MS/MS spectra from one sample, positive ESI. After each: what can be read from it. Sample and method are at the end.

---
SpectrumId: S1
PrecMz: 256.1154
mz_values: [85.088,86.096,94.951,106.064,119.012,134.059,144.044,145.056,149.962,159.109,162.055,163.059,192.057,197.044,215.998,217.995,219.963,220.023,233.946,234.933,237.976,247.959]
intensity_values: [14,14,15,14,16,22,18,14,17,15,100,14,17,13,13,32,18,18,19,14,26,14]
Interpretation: Low-mass fragments fit 106.064 C7H8N+, 86.096 C5H12N+. It comes off at 1.7 min.

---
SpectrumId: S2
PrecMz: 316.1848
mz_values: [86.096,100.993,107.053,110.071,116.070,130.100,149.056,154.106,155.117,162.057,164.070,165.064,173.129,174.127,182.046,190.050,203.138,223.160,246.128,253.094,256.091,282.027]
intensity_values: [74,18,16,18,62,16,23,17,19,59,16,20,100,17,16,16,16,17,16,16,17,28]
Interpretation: Low-mass fragments fit 174.127 C12H16N+, 116.070 C5H10NO2+, 110.071 C5H8N3+, 86.096 C5H12N+. Possible markers: 110.071 (histidine immonium), 86.096 (leucine or isoleucine immonium). It comes off at 1.7 min.

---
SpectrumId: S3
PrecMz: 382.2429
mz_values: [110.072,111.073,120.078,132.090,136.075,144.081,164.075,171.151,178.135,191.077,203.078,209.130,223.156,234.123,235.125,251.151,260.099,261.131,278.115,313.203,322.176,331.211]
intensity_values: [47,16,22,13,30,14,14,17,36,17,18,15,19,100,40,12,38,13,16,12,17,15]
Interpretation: Low-mass fragments fit 144.081 C10H10N+. It comes off at 2.1 min.

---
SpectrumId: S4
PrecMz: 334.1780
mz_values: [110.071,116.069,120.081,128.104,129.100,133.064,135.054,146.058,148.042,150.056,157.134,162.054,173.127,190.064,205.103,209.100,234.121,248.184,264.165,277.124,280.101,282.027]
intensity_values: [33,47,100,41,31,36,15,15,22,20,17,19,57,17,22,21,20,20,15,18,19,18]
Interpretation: Low-mass fragments fit 120.081 C8H10N+, 116.069 C5H10NO2+, 110.071 C5H8N3+. Possible markers: 120.081 (phenylalanine immonium), 110.071 (histidine immonium). It comes off at 2.2 min.

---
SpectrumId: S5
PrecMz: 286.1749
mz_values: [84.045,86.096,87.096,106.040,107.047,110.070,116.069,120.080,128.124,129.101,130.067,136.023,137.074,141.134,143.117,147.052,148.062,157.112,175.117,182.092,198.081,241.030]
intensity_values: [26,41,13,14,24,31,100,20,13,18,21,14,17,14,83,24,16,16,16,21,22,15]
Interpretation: Tentative composition C13H24N3O4+. This scan alone may not settle the call. It comes off at 2.3 min.

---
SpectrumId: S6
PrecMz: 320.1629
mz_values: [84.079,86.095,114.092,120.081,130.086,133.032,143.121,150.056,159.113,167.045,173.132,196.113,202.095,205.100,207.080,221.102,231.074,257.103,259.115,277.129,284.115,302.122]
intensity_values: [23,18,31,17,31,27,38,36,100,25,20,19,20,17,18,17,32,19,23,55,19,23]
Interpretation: Low-mass fragments fit 173.132 C13H17+, 120.081 C8H10N+. Possible markers: 120.081 (phenylalanine immonium). It comes off at 2.3 min.

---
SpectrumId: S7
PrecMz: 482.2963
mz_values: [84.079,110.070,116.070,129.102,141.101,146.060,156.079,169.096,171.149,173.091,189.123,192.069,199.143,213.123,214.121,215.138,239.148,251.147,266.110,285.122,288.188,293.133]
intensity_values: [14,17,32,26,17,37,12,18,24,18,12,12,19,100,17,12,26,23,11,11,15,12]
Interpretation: Low-mass fragments fit 173.091 C7H13N2O3+, 171.149 C9H19N2O+, 116.070 C5H10NO2+. It comes off at 2.5 min.

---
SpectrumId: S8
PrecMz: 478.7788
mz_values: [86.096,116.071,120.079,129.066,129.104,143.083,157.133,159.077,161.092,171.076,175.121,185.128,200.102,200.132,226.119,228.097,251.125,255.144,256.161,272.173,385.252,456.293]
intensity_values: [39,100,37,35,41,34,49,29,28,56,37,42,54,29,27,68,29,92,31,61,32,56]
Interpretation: Low-mass fragments fit 86.096 C5H12N+. Possible markers: 86.096 (leucine or isoleucine immonium). It comes off at 3.1 min.

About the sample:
Organism: Mus musculus
MS platform: maXis
Sample: treatment: GOS in drinking water; material: feces; treatment stage: Treatment; time: day of treatment: d7; method: C18 reverse phase, positive ESI LC-MS/MS
MassIVE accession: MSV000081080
